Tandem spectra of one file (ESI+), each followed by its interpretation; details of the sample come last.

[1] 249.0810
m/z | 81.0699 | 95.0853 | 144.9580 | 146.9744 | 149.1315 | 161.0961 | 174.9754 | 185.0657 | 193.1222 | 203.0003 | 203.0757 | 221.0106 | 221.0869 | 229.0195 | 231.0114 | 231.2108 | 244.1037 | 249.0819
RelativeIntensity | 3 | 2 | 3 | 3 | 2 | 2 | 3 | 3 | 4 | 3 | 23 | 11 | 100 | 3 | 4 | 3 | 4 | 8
Neutral losses: CO to 221.0869, CH2O2 to 203.0757. No confident formula. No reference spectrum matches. Elutes at 110 s.

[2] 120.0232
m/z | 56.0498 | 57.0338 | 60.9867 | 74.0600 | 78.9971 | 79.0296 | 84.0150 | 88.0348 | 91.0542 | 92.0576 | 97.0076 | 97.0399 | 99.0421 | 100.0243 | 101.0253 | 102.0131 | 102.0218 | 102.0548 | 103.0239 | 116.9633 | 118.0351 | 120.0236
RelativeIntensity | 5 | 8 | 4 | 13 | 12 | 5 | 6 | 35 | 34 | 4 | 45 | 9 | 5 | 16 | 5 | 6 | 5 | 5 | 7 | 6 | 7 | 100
Neutral losses: H2O to 102.0131. By mass alone: 57.0338 C3H5O+, 56.0498 C3H6N+. No confident formula. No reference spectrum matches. Elutes at 115 s.

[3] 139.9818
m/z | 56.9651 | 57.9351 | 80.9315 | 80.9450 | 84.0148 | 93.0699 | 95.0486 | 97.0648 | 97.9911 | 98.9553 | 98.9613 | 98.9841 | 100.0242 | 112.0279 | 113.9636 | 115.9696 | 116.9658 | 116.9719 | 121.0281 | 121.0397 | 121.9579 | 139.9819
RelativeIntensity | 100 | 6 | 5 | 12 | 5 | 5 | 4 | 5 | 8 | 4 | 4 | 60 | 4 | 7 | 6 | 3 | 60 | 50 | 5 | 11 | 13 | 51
Reads as inorganic or metal-containing ion. Elutes at 117 s.

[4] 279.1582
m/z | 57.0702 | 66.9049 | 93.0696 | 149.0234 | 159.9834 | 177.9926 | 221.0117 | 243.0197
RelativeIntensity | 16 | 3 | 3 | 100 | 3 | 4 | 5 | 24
[M+H]+ of C16H22O4; a weak lead is Dibutyl phthalate, CCCCOC(=O)c1ccccc1C(=O)OCCCC or something close to it. Elutes at 117 s.
Peak formulas, by exact mass: 57.0702 C4H9+ | 149.0234 C8H5O3+ (loss of C8H18O)
Ranked candidates for C16H22O4 [M+H]+: Dibutyl phthalate, CCCCOC(=O)c1ccccc1C(=O)OCCCC: 65% | Diisobutyl phthalate, CC(C)COC(=O)c1ccccc1C(=O)OCC(C)C: 9% | other: 26%

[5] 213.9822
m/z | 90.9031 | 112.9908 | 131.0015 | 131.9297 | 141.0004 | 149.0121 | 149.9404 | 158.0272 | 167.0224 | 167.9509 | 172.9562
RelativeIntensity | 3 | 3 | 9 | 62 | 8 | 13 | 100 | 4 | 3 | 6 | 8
Reads as inorganic or metal-containing ion. Elutes at 122 s.

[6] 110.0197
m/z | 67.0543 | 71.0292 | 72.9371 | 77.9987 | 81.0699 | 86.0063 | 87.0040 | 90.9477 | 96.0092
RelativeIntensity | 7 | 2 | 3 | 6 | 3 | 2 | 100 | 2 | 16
Reads as magnesium adduct ion (MgC2H4N3O+). A better scan would help confirm this. Elutes at 124 s.

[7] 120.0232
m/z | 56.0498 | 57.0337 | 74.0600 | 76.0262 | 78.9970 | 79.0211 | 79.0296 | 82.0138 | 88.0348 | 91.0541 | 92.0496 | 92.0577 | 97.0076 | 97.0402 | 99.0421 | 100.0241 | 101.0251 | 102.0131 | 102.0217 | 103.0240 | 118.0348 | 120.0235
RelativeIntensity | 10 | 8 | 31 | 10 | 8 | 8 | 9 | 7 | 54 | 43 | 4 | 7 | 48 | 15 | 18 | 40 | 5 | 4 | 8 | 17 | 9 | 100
By mass alone: 57.0337 C3H5O+, 56.0498 C3H6N+. No confident formula. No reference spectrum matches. Elutes at 136 s.

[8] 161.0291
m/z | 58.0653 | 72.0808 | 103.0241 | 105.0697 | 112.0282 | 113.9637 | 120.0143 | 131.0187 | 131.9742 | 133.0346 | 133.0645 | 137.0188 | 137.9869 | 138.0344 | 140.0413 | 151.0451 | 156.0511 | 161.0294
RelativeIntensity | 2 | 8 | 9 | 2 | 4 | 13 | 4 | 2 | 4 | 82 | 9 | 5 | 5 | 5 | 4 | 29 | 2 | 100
Reads as magnesium adduct ion (MgC4H9O5+). Elutes at 138 s.

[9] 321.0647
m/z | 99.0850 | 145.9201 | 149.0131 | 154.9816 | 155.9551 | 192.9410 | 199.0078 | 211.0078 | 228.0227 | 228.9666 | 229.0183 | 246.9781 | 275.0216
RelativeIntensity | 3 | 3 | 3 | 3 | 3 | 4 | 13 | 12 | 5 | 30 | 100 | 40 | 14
Reads as iron adduct ion (FeC15H18N2ONa+). A better scan would help confirm this. Elutes at 141 s.

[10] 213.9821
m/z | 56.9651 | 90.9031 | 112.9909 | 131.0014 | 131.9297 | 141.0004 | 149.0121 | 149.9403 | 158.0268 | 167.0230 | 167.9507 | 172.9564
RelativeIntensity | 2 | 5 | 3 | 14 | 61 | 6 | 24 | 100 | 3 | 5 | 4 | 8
Reads as inorganic or metal-containing ion. Elutes at 143 s.

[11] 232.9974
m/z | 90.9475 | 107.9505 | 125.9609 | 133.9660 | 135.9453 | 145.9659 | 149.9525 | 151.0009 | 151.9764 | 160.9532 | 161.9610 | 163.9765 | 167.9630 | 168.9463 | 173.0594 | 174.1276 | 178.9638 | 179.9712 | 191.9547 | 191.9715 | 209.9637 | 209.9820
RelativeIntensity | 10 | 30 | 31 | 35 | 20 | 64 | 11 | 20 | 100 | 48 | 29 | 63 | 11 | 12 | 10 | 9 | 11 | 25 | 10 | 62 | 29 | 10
Reads as inorganic or metal-containing ion. Elutes at 146 s.

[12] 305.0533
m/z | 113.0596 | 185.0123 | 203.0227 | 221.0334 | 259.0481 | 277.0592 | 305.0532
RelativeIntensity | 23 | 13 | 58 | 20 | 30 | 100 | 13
Neutral losses: CO to 277.0592, CH2O2 to 259.0481. By mass alone: 113.0596 C6H9O2+. No confident formula. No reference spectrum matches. Elutes at 148 s.

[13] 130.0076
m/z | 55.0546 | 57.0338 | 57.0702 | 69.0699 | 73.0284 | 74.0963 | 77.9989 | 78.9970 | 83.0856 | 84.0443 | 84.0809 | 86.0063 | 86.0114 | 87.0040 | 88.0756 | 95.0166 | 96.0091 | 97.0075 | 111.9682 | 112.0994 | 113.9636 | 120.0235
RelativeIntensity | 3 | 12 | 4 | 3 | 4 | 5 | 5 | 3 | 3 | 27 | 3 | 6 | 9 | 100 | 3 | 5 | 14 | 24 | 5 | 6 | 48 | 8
By mass alone: 57.0338 C3H5O+. No confident formula. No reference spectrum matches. Elutes at 151 s.

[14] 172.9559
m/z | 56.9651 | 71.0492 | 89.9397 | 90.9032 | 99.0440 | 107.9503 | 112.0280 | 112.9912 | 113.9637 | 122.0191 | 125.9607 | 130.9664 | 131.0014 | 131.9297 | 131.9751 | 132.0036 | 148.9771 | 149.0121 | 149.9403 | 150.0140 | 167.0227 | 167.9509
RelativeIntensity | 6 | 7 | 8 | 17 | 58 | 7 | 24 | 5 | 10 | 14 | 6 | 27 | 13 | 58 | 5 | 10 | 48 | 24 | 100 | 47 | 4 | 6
Reads as inorganic or metal-containing ion. Elutes at 154 s.

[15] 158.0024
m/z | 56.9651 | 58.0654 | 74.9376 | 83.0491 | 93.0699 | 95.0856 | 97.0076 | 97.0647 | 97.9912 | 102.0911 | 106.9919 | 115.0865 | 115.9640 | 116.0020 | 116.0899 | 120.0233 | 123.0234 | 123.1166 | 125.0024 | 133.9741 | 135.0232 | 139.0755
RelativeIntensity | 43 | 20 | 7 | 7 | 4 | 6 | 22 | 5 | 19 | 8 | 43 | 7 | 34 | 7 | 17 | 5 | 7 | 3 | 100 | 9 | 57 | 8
Reads as calcium adduct ion (CaC6H4N3+). Elutes at 171 s.

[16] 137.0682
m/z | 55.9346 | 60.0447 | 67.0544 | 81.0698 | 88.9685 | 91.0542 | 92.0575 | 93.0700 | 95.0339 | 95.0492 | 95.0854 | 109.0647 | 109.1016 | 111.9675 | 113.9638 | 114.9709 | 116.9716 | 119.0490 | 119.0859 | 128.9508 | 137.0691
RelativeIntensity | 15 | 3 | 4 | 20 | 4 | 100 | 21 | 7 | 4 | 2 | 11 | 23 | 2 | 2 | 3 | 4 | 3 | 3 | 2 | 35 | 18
No confident formula. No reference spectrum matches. Elutes at 171 s.

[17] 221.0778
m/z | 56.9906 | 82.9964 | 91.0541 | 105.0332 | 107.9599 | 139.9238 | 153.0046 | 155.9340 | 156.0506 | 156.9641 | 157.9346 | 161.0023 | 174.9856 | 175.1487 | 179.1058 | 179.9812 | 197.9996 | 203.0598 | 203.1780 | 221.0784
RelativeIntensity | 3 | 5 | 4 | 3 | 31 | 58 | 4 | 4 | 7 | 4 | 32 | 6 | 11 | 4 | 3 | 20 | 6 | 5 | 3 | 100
Ion formula probably C10H14NaO4+. This ion alone may not settle the call. Much of the strong signal is not assigned to this ion. Elutes at 173 s.

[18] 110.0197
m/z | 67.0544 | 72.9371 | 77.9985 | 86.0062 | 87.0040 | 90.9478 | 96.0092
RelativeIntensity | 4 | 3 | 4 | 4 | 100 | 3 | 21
Reads as magnesium adduct ion (MgC2H4N3O+). A better scan would help confirm this. Elutes at 184 s.

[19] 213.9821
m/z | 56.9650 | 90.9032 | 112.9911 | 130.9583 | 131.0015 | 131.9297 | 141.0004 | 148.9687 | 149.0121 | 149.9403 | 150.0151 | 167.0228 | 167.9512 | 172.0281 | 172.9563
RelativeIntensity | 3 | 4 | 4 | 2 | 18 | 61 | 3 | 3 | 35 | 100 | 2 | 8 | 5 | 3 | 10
Reads as inorganic or metal-containing ion. Elutes at 184 s.

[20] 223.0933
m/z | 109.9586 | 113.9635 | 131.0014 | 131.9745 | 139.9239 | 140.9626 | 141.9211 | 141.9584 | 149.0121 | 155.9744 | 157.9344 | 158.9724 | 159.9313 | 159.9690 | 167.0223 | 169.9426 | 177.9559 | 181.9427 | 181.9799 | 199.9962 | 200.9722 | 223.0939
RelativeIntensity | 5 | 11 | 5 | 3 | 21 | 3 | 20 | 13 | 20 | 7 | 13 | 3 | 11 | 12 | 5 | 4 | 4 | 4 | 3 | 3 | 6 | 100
Ion formula C10H16NaO4+; adduct and structure open. This ion alone may not settle the call. Much of the strong signal is not assigned to this ion. Elutes at 189 s.

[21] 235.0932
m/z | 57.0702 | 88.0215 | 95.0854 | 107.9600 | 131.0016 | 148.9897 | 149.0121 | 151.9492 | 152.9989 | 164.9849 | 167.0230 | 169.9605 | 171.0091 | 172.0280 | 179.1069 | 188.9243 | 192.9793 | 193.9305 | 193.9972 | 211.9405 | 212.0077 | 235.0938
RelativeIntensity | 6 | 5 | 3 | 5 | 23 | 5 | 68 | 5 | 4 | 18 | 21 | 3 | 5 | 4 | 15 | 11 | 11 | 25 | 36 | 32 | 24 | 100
Ion formula C11H16NaO4+; adduct and structure open. This ion alone may not settle the call. Much of the strong signal is not assigned to this ion. Elutes at 190 s.

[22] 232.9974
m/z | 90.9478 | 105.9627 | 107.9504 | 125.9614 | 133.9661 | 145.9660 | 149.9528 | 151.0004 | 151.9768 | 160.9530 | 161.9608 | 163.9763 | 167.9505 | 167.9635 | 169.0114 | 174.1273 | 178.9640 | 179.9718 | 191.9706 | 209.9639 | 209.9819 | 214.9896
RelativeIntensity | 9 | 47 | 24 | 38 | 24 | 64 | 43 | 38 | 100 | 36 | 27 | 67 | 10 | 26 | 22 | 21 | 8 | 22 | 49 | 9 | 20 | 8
Reads as inorganic or metal-containing ion. Elutes at 191 s.

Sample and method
Source given for the study: Mammalia
Instrument: Q Exactive
Study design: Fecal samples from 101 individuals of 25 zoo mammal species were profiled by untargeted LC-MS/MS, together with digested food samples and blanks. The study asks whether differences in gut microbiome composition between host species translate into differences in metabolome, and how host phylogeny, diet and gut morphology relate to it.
Method: LC-MS/MS, Q Exactive, DDA
Study: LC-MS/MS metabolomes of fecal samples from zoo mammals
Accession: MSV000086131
